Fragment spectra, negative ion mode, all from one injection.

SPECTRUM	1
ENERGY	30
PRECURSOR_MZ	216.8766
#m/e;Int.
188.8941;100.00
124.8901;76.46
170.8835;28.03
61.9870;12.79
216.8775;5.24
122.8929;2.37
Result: Reads as inorganic or metal-containing ion. Estimated probability 0.80. Eluted at 10.6 min.

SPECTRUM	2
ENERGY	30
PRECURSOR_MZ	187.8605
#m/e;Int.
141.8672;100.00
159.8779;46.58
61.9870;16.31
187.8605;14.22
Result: Reads as inorganic or metal-containing ion. Estimated probability 0.80. Eluted at 10.7 min.

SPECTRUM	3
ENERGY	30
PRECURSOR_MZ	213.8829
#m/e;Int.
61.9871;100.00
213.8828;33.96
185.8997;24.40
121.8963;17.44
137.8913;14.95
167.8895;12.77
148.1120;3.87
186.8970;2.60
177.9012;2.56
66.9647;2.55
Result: Reads as inorganic or metal-containing ion. Estimated probability 0.80. Eluted at 10.7 min.

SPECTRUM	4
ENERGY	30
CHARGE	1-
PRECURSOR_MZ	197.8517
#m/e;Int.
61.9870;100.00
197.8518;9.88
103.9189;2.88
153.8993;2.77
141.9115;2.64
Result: Reads as inorganic or metal-containing ion. Estimated probability 0.80. Eluted at 10.7 min.

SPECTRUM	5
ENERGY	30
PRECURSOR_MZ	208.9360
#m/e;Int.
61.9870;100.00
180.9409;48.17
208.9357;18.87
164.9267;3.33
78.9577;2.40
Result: Reads as inorganic or metal-containing ion. Estimated probability 0.80. Eluted at 10.7 min.

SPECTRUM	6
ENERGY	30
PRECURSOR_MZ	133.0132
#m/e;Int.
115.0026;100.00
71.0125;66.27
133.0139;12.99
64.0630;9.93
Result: Ion formula probably C4H5O5-. Estimated probability 0.66. Eluted at 10.7 min.
Peak assignments: 133.0139 = C4H5O5- (precursor) | 115.0026 = C4H3O4- | 71.0125 = C3H3O2-

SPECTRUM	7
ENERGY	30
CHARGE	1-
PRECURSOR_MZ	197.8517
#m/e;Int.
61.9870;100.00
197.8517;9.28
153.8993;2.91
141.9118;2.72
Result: Reads as inorganic or metal-containing ion. Estimated probability 0.80. Eluted at 10.7 min.

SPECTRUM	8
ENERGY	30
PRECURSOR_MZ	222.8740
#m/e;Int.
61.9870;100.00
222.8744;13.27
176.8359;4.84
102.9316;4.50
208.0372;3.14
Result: Reads as inorganic or metal-containing ion. Estimated probability 0.80. Eluted at 10.7 min.

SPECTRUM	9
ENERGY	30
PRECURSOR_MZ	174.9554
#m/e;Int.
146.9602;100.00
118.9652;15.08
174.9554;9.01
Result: Reads as inorganic or metal-containing ion. This scan alone may not settle the call. Estimated probability 0.78. Eluted at 10.6 min.

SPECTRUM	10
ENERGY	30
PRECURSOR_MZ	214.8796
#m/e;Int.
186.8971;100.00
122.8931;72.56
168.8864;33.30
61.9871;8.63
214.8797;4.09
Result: Reads as inorganic or metal-containing ion. Estimated probability 0.80. Eluted at 10.6 min.

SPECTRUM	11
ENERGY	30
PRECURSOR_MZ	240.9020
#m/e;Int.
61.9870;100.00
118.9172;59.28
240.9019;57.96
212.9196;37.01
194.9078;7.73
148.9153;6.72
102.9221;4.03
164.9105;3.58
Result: Reads as inorganic or metal-containing ion. Estimated probability 0.80. Eluted at 10.7 min.

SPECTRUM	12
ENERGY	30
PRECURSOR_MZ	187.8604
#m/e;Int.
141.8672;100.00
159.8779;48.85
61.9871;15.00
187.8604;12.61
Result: Reads as inorganic or metal-containing ion. Estimated probability 0.80. Eluted at 10.7 min.

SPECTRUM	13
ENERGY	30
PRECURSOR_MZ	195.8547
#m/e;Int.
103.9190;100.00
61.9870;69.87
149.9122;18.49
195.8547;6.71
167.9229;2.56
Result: Reads as inorganic or metal-containing ion. Estimated probability 0.80. Eluted at 10.7 min.

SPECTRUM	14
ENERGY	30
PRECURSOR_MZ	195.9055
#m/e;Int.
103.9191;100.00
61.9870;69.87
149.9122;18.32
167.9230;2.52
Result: Reads as inorganic or metal-containing ion. Estimated probability 0.80. The spectrum may be mixed. Eluted at 10.7 min.

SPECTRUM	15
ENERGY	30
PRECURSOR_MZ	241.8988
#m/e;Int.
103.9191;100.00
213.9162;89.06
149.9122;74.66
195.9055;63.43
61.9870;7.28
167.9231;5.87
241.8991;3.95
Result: Reads as inorganic or metal-containing ion. Estimated probability 0.80. Eluted at 10.7 min.

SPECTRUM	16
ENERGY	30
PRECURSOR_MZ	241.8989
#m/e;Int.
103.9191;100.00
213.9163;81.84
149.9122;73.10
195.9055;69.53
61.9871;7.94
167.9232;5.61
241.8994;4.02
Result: Reads as inorganic or metal-containing ion. Estimated probability 0.80. Eluted at 10.7 min.

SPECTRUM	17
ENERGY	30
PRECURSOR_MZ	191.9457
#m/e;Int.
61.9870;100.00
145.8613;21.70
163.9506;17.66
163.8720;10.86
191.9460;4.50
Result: Reads as inorganic or metal-containing ion. Estimated probability 0.80. Eluted at 10.7 min.

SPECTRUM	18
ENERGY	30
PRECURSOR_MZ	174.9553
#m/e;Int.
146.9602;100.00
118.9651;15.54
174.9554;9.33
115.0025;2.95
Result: Reads as inorganic or metal-containing ion. Estimated probability 0.80. Eluted at 10.7 min.

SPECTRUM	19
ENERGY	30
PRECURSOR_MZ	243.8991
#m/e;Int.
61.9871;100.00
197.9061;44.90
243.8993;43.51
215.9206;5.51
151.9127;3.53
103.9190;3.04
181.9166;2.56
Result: Reads as inorganic or metal-containing ion. This scan alone may not settle the call. Estimated probability 0.78. Eluted at 10.7 min.

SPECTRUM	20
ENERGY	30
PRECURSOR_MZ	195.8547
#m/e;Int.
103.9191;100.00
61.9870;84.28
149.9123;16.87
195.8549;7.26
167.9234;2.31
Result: Reads as inorganic or metal-containing ion. Estimated probability 0.80. Eluted at 10.6 min.

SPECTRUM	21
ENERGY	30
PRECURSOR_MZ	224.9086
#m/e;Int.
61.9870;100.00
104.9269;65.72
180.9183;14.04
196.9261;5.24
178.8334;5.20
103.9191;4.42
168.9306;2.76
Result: Reads as inorganic or metal-containing ion. Estimated probability 0.80. The spectrum may be mixed. Eluted at 10.7 min.

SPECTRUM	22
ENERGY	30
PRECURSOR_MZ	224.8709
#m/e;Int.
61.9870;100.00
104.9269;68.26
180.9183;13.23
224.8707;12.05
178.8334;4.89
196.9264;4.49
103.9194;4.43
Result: Reads as inorganic or metal-containing ion. Estimated probability 0.80. The spectrum may be mixed. Eluted at 10.7 min.

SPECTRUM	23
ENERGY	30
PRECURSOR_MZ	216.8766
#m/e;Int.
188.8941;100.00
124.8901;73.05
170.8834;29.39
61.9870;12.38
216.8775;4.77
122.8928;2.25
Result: Reads as inorganic or metal-containing ion. Estimated probability 0.80. Eluted at 10.7 min.

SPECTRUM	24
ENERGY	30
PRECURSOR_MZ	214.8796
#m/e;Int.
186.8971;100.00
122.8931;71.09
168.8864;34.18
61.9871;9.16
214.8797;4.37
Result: Reads as inorganic or metal-containing ion. Estimated probability 0.80. Eluted at 10.7 min.

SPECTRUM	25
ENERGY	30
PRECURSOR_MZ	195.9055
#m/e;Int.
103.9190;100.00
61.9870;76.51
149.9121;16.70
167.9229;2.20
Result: Reads as inorganic or metal-containing ion. Estimated probability 0.80. The spectrum may be mixed. Eluted at 10.6 min.

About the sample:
Source: Arabidopsis thaliana
MS platform: Thermo Q Exactive HF hybrid Orbitrap
Preparation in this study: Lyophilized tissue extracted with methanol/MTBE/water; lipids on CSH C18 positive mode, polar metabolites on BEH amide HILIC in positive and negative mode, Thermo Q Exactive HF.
Material: plant tissue
Method: HILIC amide, negative mode
Data set: Arabidopsis Nit1 knockout metabolomics
